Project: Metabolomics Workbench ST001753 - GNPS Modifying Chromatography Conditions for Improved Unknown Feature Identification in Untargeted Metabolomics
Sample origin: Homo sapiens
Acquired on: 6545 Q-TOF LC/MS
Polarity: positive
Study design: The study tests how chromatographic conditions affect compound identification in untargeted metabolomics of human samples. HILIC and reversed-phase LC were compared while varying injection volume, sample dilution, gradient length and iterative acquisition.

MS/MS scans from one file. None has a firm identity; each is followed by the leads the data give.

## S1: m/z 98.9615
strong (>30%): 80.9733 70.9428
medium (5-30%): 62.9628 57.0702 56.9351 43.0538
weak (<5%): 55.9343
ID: Reads as inorganic or metal-containing ion. Estimated probability 0.80.

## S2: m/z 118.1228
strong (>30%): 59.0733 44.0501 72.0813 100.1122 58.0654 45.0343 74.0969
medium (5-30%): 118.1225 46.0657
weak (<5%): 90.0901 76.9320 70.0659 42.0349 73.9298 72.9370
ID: [M+H]+ of C6H15NO, probably N,N-Diethylethanolamine, CCN(CC)CCO. Class: Organonitrogen compounds. Estimated probability 0.80.
Annotated peaks: 44.0501 = C2H6N+ loss of C4H10O | 45.0343 = C2H5O+ loss of C4H11N | 46.0657 = C2H8N+ loss of C4H8O | 58.0654 = C3H8N+ loss of C3H8O | 72.0813 = C4H10N+ loss of C2H6O | 74.0969 = C4H12N+ loss of C2H4O | 100.1122 = C6H14N+ loss of H2O | 118.1225 = precursor
Chance of each structure for C6H15NO [M+H]+: 80% N,N-Diethylethanolamine, CCN(CC)CCO | 20% not listed

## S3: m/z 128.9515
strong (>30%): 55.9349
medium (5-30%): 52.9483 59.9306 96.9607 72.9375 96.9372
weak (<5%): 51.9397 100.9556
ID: Reads as inorganic or metal-containing ion. Estimated probability 0.80.

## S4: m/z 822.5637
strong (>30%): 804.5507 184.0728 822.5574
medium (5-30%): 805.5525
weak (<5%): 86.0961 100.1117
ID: Likely the lipid PC 38:6;O (C46H80NO9P, [M+H]+). Estimated probability 0.80.
Annotated peaks: 86.0961 = C5H12N+ | 184.0728 = C5H15NO4P+ | 804.5507 = C46H79NO8P+ loss of H2O | 822.5574 = precursor

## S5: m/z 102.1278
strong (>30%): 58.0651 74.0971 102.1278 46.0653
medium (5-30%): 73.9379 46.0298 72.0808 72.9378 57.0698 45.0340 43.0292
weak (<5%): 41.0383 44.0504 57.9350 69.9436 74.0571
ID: [M+H]+ of C6H15N, probably Triethylamine, CCN(CC)CC. Estimated probability 0.80.
Annotated peaks: 41.0383 = C3H5+ loss of C3H11N | 46.0653 = C2H8N+ loss of C4H8 | 57.0698 = C4H9+ loss of C2H7N | 58.0651 = C3H8N+ loss of C3H8 | 72.0808 = C4H10N+ loss of C2H6 | 74.0971 = C4H12N+ loss of C2H4 | 102.1278 = precursor
Chance of each structure for C6H15N [M+H]+: 80% Triethylamine, CCN(CC)CC | 20% not listed

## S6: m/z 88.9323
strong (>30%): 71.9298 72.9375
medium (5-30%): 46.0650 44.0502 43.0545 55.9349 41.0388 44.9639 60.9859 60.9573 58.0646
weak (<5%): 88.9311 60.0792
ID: Reads as iron adduct ion (FeHO2+). Estimated probability 0.97.

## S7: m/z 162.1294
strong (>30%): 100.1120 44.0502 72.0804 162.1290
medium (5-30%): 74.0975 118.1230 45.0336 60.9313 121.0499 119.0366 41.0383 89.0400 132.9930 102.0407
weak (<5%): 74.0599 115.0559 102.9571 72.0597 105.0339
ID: Low-mass fragments fit 100.1120 C6H14N+, 72.0804 C4H10N+, 44.0502 C2H6N+, 41.0383 C3H5+.

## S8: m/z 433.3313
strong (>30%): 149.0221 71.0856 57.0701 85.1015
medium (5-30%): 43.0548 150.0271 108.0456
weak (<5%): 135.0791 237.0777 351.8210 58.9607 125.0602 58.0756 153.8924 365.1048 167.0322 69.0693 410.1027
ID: Ion C27H45O4+, likely [M+H]+ of C27H44O4; structure open. Estimated probability 0.90.
Annotated peaks: 43.0548 = C3H7+ | 57.0701 = C4H9+ | 71.0856 = C5H11+ | 85.1015 = C6H13+ | 135.0791 = C9H11O+ | 149.0221 = C8H5O3+
Chance of each structure for C27H44O4 [M+H]+: 14% CC(C)CCCCCCCOC(=O)c1ccccc1C(=O)OCCCCCCC(C)C | 9% 2-O-decyl 1-O-nonyl benzene-1,2-dicarboxylate, CCCCCCCCCCOC(=O)c1ccccc1C(=O)OCCCCCCCCC | 77% not listed

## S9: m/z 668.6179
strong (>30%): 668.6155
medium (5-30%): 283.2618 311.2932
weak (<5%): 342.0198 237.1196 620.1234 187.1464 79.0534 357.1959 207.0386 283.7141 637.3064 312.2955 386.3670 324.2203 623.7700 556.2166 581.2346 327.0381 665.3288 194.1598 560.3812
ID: Tentative composition C41H82NO5+. Estimated probability 0.79.
Annotated peaks: 79.0534 = C6H7+ | 283.2618 = C18H35O2+ | 311.2932 = C20H39O2+ | 668.6155 = precursor

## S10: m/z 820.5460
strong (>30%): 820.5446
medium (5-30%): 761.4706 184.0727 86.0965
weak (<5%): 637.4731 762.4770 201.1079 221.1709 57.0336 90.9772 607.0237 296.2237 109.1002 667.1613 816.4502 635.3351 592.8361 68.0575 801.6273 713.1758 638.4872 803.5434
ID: Ion C44H80NNaO9P+, likely [M+Na]+ of C44H80NO9P; structure open. Class: Glycerophospholipids. Estimated probability 0.89.
Annotated peaks: 57.0336 = C3H5O+ | 86.0965 = C5H12N+ | 109.1002 = C8H13+ | 761.4706 = C41H71NaO9P+ loss of C3H9N | 762.4770 = C41H72NaO9P+• | 820.5446 = precursor

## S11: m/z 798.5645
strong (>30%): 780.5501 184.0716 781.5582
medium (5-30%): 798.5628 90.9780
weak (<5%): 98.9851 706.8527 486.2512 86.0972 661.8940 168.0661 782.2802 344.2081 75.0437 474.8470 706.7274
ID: Likely the lipid PC 36:4;O (C44H80NO9P, [M+H]+). Estimated probability 0.89.
Annotated peaks: 184.0716 = C9H12O4+• | 780.5501 = C44H79NO8P+ loss of H2O | 781.5582 = C44H80NO8P+• | 798.5628 = precursor

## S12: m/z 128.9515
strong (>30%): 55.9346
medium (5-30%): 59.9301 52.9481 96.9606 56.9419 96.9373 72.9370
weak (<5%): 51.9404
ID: Reads as inorganic or metal-containing ion. Estimated probability 0.80.

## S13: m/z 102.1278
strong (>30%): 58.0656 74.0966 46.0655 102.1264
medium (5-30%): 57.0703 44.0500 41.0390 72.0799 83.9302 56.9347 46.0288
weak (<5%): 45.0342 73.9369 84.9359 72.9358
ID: [M+H]+ of C6H15N, probably Triethylamine, CCN(CC)CC. Estimated probability 0.80.
Annotated peaks: 41.0390 = C3H5+ loss of C3H11N | 44.0500 = C2H6N+ loss of C4H10 | 46.0655 = C2H8N+ loss of C4H8 | 57.0703 = C4H9+ loss of C2H7N | 58.0656 = C3H8N+ loss of C3H8 | 72.0799 = C4H10N+ loss of C2H6 | 74.0966 = C4H12N+ loss of C2H4 | 102.1264 = precursor
Chance of each structure for C6H15N [M+H]+: 80% Triethylamine, CCN(CC)CC | 20% not listed

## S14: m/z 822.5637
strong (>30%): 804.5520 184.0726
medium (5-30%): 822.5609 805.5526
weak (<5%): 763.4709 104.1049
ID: Likely the lipid PC 38:6;O (C46H80NO9P, [M+H]+). Estimated probability 0.81.
Annotated peaks: 184.0726 = C5H15NO4P+ | 804.5520 = C46H79NO8P+ loss of H2O | 822.5609 = precursor

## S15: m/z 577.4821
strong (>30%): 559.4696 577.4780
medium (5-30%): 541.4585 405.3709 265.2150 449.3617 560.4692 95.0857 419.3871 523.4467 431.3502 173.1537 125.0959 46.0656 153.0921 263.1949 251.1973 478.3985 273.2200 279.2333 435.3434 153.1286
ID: Tentative composition C36H65O5+. Estimated probability 0.90.
Annotated peaks: 95.0857 = C7H11+ | 125.0959 = C8H13O+ | 173.1537 = C10H21O2+ | 265.2150 = C17H29O2+ | 273.2200 = C19H29O+ | 405.3709 = C27H49O2+ | 419.3871 = C28H51O2+ | 431.3502 = C28H47O3+ | 435.3434 = C27H47O4+ | 449.3617 = C28H49O4+ | 478.3985 = C30H54O4+• | 523.4467 = C36H59O2+ loss of 3 H2O | 541.4585 = C36H61O3+ loss of 2 H2O | 559.4696 = C36H63O4+ loss of H2O | 577.4780 = precursor
